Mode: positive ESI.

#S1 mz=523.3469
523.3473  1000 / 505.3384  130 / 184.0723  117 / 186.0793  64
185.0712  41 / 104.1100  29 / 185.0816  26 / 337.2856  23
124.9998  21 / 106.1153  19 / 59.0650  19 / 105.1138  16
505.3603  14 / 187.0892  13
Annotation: Tentative composition C25H52N2O7P+. Class: Glycerophospholipids. A better scan would help confirm this. (p = 0.82). Retention time: 85 s.
Assigned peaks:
- 523.3473 precursor
- 505.3384 C25H50N2O6P+ (H2O lost)
- 185.0816 C9H13O4+
- 185.0712 C11H9N2O+
- 184.0723 C5H15NO4P+

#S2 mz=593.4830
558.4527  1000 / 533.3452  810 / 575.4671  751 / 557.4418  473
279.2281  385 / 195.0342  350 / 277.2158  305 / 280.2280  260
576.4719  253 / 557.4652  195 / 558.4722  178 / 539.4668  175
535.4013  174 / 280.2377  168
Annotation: Neutral losses: H2O + NH3 to 558.4527, 2 H2O to 557.4652. Retention time: 114 s.

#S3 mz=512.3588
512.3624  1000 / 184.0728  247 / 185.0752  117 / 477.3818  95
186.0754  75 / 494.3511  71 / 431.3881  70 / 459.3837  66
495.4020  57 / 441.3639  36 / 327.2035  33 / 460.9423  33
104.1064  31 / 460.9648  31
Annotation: Neutral losses: H2O to 494.3511. By mass alone: 104.1064 C5H14NO+. Retention time: 119 s.

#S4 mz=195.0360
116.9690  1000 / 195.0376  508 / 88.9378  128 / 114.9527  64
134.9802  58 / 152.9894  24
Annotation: Reads as inorganic or metal-containing ion. (p = 0.80). Retention time: 123 s.

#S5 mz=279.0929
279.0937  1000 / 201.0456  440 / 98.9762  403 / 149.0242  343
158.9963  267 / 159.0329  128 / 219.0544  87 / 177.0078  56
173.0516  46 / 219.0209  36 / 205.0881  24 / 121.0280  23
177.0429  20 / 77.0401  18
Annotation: [M+H]+ of C18H15OP: Triphenylphosphine oxide, O=P(c1ccccc1)(c1ccccc1)c1ccccc1, or an isomer much like it. Retention time: 143 s.

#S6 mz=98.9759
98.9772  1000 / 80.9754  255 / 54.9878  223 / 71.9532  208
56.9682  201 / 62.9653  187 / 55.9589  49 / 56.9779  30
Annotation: Reads as inorganic or metal-containing ion. (p = 0.80). Retention time: 180 s.

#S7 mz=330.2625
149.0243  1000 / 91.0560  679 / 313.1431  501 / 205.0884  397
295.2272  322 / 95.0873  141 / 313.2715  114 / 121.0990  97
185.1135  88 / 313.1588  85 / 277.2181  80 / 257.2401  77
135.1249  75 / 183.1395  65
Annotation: Tentative composition C18H36NO4+. This spectrum alone may not be enough to confirm it. Retention time: 196 s.

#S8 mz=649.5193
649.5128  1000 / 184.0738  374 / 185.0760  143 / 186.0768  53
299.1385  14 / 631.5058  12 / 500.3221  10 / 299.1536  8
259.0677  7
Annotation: Tentative formulas, best first: C35H74N2O6P+ 0.45. Retention time: 269 s.

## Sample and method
Sample origin: Homo sapiens
Run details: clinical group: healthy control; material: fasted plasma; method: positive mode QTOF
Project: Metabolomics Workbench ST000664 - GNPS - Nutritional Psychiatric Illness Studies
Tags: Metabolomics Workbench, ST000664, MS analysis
